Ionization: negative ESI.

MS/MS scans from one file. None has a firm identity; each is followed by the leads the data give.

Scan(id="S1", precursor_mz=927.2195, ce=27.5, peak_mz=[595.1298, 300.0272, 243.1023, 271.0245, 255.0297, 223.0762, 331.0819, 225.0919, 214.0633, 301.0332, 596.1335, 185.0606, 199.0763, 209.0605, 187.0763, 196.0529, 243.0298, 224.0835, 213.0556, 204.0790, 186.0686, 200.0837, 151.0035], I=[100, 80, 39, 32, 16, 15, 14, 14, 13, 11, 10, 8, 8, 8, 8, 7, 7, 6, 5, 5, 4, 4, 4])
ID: Ion formula probably C43H43O23-.

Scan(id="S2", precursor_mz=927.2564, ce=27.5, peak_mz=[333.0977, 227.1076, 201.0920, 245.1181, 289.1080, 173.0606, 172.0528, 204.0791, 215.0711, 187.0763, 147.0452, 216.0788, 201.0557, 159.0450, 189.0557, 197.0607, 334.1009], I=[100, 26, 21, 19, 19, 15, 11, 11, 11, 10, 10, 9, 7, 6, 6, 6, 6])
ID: Fragment formulas: 333.0977 C17H17O7-, 227.1076 C15H15O2-, 201.0920 C13H13O2-. Ion formula probably C44H47O22-.

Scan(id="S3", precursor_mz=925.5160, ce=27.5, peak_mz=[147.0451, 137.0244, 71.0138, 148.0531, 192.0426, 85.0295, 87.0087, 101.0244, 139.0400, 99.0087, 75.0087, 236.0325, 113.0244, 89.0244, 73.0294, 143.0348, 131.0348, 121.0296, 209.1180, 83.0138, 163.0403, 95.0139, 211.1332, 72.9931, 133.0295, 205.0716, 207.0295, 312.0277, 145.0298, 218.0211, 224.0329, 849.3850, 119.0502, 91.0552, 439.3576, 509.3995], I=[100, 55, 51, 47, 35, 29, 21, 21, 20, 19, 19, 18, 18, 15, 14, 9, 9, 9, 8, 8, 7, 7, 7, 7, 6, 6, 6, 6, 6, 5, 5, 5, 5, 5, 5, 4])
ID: Likely CC1OC(OC2C(OC3C(OC4CCC5(C)C(CCC6(C)C5CC=C5C7CC(C)(C)CC(O)C7(C)CCC56C)C4(C)C)OC(C(=O)O)C(O)C3O)OC(CO)C(O)C2O)C(O)C(O)C1O or a close isomer (C48H78O17, [M-H]-).
Possible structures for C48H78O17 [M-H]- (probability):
  0.49 CC1OC(OC2C(OC3C(OC4CCC5(C)C(CCC6(C)C5CC=C5C7CC(C)(C)CC(O)C7(C)CCC56C)C4(C)C)OC(C(=O)O)C(O)C3O)OC(CO)C(O)C2O)C(O)C(O)C1O
  0.06 COC(=O)C1OC(OC2CCC3(C)C(CCC4(C)C3CC=C3C5CC(C)(C)CC(O)C5(C)CCC34C)C2(C)CO)C(OC2OC(CO)C(O)C2OC2OC(C)C(O)C(O)C2O)C(O)C1O
  0.04 CC1OC(OC2C(OC3C(OC4CCC5(C)C(CCC6(C)C5CC=C5C7CC(C)(C)CC(O)C7(C)CCC56C)C4(C)C=O)OC(CO)C(O)C3O)OC(CO)C(O)C2O)C(O)C(O)C1O
  0.03 CC1OC(OC2C(OC3C(OC4CC(C)(CO)C5CCC6(C)C(CC=C7C8CC(C)(C)CC(O)C8(C)CCC76C)C5(C)C4)OC(C(=O)O)C(O)C3O)OC(CO)C(O)C2O)C(O)CC1O
  0.38 none of these
